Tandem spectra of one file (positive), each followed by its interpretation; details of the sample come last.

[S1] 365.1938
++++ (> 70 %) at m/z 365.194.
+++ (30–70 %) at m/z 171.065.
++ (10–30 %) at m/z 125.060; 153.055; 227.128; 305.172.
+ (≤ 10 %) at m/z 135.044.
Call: No formula scored well. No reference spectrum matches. It comes off at 320 s.

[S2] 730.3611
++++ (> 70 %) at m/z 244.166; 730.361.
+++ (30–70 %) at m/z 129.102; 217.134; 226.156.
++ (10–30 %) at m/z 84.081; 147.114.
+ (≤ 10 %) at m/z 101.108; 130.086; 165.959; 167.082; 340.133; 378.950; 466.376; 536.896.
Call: No formula scored well. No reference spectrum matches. It comes off at 151 s.

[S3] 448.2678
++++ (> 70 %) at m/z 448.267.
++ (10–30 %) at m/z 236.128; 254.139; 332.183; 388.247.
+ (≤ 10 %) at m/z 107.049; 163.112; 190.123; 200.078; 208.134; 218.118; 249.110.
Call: No formula scored well. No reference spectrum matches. It comes off at 323 s.

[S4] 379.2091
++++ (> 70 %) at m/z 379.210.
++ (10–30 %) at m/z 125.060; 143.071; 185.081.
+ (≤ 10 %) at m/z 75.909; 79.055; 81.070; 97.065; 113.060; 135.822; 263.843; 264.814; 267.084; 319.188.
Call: No formula scored well. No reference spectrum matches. It comes off at 325 s.

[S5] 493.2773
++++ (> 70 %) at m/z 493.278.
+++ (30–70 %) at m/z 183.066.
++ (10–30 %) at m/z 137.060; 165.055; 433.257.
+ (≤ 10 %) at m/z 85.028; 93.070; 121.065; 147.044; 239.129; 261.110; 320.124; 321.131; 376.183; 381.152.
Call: No formula scored well. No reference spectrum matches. It comes off at 336 s.

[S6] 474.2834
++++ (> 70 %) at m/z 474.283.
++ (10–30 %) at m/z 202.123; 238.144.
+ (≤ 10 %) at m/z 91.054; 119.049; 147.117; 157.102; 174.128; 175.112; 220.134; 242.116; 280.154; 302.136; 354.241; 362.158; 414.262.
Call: No formula scored well. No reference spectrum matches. It comes off at 332 s.

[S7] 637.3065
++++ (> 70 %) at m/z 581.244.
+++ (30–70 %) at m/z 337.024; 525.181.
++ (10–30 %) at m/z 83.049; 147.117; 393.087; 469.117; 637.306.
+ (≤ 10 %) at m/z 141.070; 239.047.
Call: No formula scored well. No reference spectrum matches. It comes off at 337 s.

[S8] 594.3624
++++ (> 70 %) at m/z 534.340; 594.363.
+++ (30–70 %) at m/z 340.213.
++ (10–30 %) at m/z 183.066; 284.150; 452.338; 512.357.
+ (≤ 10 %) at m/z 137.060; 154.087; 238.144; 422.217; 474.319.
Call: No formula scored well. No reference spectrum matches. It comes off at 334 s.

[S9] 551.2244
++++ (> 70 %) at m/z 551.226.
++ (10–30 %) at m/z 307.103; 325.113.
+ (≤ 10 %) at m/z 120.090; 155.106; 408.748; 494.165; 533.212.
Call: No formula scored well. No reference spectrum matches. It comes off at 144 s.

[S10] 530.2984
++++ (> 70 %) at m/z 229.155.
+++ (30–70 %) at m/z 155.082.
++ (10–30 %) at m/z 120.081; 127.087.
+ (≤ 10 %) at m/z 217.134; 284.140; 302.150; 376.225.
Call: No formula scored well. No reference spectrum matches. It comes off at 166 s.

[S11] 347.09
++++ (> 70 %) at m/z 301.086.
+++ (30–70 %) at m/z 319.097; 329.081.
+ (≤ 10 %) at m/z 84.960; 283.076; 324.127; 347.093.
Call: No formula scored well. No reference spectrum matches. It comes off at 143 s.

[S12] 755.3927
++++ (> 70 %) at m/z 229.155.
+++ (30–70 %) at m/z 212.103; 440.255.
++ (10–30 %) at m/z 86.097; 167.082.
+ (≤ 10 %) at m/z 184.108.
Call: No formula scored well. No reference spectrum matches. It comes off at 144 s.

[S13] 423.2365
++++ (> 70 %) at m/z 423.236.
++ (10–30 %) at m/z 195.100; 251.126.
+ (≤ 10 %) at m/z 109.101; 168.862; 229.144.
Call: No formula scored well. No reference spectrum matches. It comes off at 277 s.

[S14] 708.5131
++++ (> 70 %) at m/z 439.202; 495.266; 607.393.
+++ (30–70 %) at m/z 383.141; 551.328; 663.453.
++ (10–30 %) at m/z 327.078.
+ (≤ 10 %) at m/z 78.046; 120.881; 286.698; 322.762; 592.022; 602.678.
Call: No formula scored well. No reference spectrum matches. It comes off at 333 s.

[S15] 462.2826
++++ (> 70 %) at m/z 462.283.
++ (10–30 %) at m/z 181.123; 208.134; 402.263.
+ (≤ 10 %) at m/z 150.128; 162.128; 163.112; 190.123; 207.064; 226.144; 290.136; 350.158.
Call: No formula scored well. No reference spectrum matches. It comes off at 327 s.

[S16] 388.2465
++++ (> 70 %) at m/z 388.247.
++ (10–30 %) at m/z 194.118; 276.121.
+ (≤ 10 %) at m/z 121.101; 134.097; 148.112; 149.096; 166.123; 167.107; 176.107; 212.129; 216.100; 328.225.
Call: No formula scored well. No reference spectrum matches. It comes off at 331 s.

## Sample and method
Organism or sample type: Bacillus subtilis
Instrument: Q Exactive
Medium: LB
Material: cell-free supernatant
Title: Bacilus subtilis fungus interaction II
Keywords: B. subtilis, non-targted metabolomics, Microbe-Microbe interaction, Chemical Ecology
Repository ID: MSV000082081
